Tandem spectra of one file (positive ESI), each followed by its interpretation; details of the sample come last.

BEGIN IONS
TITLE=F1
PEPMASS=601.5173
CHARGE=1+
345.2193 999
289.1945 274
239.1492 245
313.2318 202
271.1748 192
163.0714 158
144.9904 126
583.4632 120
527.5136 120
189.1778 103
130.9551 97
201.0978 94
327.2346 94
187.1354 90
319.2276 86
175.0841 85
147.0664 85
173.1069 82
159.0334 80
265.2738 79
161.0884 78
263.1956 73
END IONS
Ion formula probably C39H69O4+. Some main peaks are unassigned, so the spectrum may be mixed. Retention 947 s.

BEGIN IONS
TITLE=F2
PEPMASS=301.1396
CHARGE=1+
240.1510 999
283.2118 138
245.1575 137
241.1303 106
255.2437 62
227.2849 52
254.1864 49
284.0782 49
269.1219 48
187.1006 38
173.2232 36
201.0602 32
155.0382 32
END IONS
Ion formula probably C16H22NaO4+. This scan alone may not settle the call. Retention 949 s.

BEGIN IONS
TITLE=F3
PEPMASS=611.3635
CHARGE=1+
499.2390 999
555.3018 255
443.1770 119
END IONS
Ion formula probably C40H52O3P+. Likely class: Benzene and substituted derivatives. Confidence 0.66. Retention 984 s.
Annotated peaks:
- 443.1770 = C28H28O3P+
- 499.2390 = C32H36O3P+
- 555.3018 = C36H44O3P+ (loss of C4H8)
Ranked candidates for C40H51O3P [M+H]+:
- CC(C)(C)c1ccc(OP(Oc2ccc(-c3ccccc3)cc2)Oc2ccc(C(C)(C)C)cc2C(C)(C)C)c(C(C)(C)C)c1 (in silico): 0.10
- something else: 0.90

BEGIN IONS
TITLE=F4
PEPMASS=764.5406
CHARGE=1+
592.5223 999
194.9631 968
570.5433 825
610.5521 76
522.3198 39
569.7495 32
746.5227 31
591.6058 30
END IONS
Ion formula probably C40H79NO10P+. This scan alone may not settle the call. Confidence 0.71. Retention 962 s.
Annotated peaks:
- 570.5433 = C35H72NO4+

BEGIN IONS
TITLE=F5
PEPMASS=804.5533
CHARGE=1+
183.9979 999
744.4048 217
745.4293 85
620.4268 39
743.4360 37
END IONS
Ion formula probably C46H79NO8P+. This scan alone may not settle the call. Some main peaks are unassigned, so the spectrum may be mixed. Retention 982 s.

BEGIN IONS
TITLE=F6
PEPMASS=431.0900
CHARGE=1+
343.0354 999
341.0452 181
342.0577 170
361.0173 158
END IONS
Likely inorganic or metal-containing ion. This scan alone may not settle the call. Confidence 0.78. Retention 979 s.

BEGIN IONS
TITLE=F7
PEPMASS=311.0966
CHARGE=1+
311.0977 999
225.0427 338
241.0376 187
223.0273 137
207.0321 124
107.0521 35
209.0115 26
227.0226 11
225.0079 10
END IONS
Likely siloxane background ion. Confidence 0.95. Retention 990 s.

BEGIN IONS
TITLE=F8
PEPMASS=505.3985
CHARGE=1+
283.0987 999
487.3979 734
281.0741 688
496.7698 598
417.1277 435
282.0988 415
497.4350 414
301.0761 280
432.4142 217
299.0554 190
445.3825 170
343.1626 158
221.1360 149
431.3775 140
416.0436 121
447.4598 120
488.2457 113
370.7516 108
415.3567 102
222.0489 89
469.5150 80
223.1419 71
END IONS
Ion formula probably C30H53N2O4+. This scan alone may not settle the call. Some main peaks are unassigned, so the spectrum may be mixed. Retention 948 s.

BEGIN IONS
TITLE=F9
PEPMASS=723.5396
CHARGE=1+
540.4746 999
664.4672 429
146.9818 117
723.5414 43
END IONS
Tentatively the lipid SM 34:2;O2 (C39H77N2O6P, [M+Na]+). Confidence 0.55. Retention 979 s.
Annotated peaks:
- 146.9818 = C2H5NaO4P+
- 664.4672 = C36H68NNaO6P+ (loss of C3H9N)
- 723.5414 = C39H77N2NaO6P+ (precursor)

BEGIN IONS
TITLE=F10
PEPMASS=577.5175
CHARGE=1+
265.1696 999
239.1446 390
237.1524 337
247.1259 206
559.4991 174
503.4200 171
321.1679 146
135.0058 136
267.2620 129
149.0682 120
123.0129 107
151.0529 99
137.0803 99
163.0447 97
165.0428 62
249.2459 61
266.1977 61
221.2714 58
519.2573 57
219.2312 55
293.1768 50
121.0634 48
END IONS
Composition C37H69O4+; not identified further. This scan alone may not settle the call. Retention 1010 s.

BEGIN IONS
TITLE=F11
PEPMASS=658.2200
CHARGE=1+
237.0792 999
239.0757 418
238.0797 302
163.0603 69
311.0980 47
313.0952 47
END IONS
Tentative formulas, best first: C29H37N3NaO13+ 0.34. Retention 985 s.

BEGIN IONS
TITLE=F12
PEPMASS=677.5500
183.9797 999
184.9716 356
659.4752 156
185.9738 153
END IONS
Likely inorganic or metal-containing ion. Confidence 0.80. Retention 957 s.

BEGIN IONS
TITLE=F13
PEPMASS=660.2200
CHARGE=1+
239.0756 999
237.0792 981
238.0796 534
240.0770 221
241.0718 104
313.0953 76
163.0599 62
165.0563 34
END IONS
Tentative formulas, best first: C31H38N3O11S+ 0.10. Retention 997 s.

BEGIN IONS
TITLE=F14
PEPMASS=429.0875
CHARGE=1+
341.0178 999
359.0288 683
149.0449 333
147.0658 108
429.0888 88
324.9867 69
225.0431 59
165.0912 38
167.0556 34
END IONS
Likely siloxane background ion. Confidence 0.95. Retention 967 s.

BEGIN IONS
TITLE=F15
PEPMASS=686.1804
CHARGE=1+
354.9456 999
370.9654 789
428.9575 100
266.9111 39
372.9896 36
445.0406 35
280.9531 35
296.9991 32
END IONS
Likely siloxane background ion. This scan alone may not settle the call. Confidence 0.93. Retention 954 s.

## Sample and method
Organism or sample type: Homo sapiens
Instrument: LTQ Velos ETD
Study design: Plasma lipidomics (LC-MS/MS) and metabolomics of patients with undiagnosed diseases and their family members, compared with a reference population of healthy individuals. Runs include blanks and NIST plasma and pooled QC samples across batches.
Method: LC-MS/MS lipidomics, positive mode
Material: blood plasma
Clinical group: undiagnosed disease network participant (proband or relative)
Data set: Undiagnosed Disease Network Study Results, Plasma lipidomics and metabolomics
